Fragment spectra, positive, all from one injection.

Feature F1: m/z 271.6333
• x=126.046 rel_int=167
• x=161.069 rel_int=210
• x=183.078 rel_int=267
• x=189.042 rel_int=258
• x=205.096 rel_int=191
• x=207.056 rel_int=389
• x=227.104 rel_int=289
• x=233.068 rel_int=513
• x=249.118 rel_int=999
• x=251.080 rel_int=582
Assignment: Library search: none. No confident formula. tR 169 s.

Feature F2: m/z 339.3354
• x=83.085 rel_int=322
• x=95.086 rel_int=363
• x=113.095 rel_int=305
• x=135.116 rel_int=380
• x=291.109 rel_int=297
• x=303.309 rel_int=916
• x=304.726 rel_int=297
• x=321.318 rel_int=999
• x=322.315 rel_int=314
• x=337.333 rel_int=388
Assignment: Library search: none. No confident formula. Fragments with one fitting formula: 135.116 C10H15+, 95.086 C7H11+, 83.085 C6H11+. tR 512 s.

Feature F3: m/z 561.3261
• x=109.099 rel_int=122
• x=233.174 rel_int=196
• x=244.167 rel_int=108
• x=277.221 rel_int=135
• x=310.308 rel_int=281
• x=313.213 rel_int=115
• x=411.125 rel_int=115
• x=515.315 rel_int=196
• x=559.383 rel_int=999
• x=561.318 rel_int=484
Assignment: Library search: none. No confident formula. tR 524 s.

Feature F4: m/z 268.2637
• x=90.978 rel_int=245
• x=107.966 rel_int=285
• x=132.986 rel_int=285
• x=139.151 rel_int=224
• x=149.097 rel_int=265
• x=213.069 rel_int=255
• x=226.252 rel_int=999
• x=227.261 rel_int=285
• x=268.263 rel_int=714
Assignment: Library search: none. Tentative formulas, best first: C17H34NO+ (33% of fragment height). Losses from the precursor: C2H2O to 226.252. tR 596 s.

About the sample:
Organism: Homo sapiens
MS platform: maXis impact HD
Method: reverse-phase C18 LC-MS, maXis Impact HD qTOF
Extract: 90% ethanol-water
Material: stool (fecal swab)
Dataset: American Gut Phase 1 - Metabolomics
